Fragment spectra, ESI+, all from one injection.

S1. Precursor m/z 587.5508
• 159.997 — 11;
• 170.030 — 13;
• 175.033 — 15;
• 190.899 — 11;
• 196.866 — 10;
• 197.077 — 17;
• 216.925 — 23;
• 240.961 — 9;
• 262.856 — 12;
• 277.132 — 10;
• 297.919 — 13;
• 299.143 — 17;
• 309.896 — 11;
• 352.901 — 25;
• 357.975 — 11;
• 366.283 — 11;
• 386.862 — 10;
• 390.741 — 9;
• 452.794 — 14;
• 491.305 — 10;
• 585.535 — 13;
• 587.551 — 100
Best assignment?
Ion formula probably C36H72N2NaO2+. Another ion of the same compound would help confirm this. Much of the strong signal is not assigned to this ion. Retention time: 410 s.

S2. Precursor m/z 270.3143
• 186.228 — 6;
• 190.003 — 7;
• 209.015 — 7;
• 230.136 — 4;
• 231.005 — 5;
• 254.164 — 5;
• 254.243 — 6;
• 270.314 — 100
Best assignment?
Ion formula probably C18H40N+. This scan alone may not settle the call. Retention time: 420 s.

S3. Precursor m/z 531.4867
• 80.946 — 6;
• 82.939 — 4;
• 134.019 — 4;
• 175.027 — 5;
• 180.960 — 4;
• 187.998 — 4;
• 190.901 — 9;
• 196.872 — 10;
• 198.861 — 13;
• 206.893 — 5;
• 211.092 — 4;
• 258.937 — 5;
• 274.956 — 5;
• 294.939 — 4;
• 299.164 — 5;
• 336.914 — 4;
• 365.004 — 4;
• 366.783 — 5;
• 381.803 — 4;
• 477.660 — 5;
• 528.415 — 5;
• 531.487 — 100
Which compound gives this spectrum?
The ion is C32H64N2NaO2+. Another ion of the same compound would help confirm this. Retention time: 424 s.

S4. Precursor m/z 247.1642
• 80.948 — 13;
• 124.086 — 100 C6H10N3+ (loss of C6H9N3);
• 125.092 — 11;
• 129.940 — 6;
• 148.083 — 8;
• 149.082 — 5 C7H9N4+ (loss of C5H10N2);
• 159.988 — 8;
• 163.964 — 7;
• 165.116 — 11;
• 166.117 — 5;
• 183.972 — 5;
• 206.141 — 9 C10H16N5+ (loss of C2H3N);
• 207.137 — 6;
• 231.153 — 5
Identity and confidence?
Ion formula probably C12H19N6+. This scan alone may not settle the call. (p = 0.85). Retention time: 425 s.

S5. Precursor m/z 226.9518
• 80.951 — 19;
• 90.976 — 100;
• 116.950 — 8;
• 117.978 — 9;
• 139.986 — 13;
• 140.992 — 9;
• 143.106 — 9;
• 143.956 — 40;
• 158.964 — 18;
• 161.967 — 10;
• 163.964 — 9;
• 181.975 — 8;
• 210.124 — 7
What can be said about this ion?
Likely inorganic or metal-containing ion. This scan alone may not settle the call. (p = 0.78). Retention time: 426 s.

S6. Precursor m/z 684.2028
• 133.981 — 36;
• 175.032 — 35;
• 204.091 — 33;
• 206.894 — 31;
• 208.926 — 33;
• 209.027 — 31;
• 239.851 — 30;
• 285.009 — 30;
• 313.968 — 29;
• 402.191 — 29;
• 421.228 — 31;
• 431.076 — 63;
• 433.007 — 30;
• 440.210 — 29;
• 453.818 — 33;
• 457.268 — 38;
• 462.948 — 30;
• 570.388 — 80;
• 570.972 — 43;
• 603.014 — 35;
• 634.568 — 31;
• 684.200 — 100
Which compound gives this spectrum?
Likely siloxane background ion. This scan alone may not settle the call. (p = 0.93). Retention time: 431 s.

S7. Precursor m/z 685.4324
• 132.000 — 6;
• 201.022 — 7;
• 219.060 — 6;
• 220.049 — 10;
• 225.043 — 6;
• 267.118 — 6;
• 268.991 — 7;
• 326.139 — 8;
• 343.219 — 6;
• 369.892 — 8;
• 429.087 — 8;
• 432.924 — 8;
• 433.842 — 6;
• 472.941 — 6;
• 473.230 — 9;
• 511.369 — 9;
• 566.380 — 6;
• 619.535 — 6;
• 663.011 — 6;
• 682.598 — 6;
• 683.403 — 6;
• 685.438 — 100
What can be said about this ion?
Ion formula probably C42H63NaO4P+. Another ion of the same compound would help confirm this. Retention time: 433 s.

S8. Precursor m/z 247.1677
• 80.949 — 11;
• 124.087 — 100 C6H10N3+ (loss of C6H9N3);
• 125.088 — 18;
• 165.112 — 7 C8H13N4+ (loss of C4H6N2);
• 247.169 — 16
Best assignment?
Ion formula probably C12H19N6+. This scan alone may not settle the call. (p = 0.90). Retention time: 440 s.

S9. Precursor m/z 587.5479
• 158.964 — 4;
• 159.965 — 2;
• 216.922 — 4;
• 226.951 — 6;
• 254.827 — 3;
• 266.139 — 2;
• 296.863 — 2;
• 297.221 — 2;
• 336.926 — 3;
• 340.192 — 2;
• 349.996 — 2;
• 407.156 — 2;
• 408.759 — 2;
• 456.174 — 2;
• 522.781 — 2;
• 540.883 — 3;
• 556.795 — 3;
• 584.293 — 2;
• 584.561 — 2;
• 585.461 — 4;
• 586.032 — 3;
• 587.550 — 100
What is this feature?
The ion is C36H72N2NaO2+. Another ion of the same compound would help confirm this. Retention time: 446 s.

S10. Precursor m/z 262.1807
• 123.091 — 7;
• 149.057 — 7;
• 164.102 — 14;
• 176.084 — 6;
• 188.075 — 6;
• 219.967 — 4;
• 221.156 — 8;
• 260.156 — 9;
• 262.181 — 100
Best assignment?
Ion formula probably C16H24NO2+. This scan alone may not settle the call. Retention time: 447 s.

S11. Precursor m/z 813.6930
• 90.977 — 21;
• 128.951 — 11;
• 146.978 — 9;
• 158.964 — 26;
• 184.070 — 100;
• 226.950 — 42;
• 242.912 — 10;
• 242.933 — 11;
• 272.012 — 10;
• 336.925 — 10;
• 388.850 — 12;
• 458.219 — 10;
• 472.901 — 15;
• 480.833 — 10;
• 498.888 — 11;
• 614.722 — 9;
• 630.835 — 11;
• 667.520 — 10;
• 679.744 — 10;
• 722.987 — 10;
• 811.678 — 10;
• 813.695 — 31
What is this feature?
The ion is C47H94N2O6P+. This scan alone may not settle the call. Retention time: 447 s.

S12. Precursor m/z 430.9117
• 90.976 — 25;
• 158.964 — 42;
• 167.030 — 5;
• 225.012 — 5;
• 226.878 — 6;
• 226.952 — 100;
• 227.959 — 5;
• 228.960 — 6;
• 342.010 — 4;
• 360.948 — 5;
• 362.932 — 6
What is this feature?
Likely inorganic or metal-containing ion. (p = 0.80). Retention time: 448 s.

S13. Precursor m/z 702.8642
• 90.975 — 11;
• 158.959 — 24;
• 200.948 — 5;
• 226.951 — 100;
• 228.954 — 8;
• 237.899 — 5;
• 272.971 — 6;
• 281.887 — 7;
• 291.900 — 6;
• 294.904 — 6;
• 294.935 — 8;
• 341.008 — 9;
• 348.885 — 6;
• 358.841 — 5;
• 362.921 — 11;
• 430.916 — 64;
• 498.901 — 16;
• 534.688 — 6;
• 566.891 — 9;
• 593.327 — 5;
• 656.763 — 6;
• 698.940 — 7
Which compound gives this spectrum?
Reads as salt cluster ion (C10H6O16F6Na9+). (p = 0.91). Retention time: 448 s.

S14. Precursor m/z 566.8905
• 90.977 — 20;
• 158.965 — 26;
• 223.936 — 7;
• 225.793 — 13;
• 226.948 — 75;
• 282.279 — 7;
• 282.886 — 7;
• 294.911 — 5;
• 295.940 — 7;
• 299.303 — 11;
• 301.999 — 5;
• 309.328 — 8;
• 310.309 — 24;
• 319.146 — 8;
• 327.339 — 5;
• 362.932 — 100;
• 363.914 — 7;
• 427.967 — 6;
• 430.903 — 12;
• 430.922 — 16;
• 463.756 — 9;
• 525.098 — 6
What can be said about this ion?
Likely inorganic or metal-containing ion. This scan alone may not settle the call. (p = 0.76). Retention time: 449 s.

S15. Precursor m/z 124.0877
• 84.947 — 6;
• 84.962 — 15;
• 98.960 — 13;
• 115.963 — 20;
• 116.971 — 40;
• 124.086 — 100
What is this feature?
Ion formula probably C6H10N3+. This scan alone may not settle the call. Retention time: 450 s.

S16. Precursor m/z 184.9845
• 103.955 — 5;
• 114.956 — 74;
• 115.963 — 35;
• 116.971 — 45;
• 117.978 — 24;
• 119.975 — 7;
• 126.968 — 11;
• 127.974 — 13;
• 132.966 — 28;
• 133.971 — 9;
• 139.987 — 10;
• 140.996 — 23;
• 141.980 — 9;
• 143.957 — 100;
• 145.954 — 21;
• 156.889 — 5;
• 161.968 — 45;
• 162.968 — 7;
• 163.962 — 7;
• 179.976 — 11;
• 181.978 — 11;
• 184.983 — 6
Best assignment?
Likely inorganic or metal-containing ion. (p = 0.80). Retention time: 451 s.

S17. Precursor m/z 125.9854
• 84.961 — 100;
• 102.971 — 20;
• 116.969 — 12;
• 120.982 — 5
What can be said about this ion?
Likely inorganic or metal-containing ion. (p = 0.80). Retention time: 452 s.

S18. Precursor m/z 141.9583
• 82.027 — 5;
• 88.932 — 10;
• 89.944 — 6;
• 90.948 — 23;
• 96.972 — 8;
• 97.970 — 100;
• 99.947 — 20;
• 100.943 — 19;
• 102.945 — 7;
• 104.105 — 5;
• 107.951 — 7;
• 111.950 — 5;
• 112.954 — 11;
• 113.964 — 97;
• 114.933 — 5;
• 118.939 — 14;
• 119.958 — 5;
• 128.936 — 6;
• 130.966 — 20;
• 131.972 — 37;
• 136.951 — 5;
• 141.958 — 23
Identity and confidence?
Likely inorganic or metal-containing ion. (p = 0.80). Retention time: 455 s.

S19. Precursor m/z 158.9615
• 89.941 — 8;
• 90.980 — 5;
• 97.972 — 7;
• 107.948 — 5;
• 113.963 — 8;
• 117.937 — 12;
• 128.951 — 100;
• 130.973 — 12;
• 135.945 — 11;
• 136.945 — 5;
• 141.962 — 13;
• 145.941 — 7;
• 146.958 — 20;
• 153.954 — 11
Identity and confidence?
Likely inorganic or metal-containing ion. (p = 0.80). Retention time: 458 s.

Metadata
Acquired on: maXis
Study design: Pilot drug metabolism study in healthy human volunteers who received drugs used for CYP phenotype measurement. Urine, fecal and skin samples were collected and analysed by LC-MS, with blood samples at timed points after dosing.
Run details: run type: blank
Dataset: DrugMetabolism
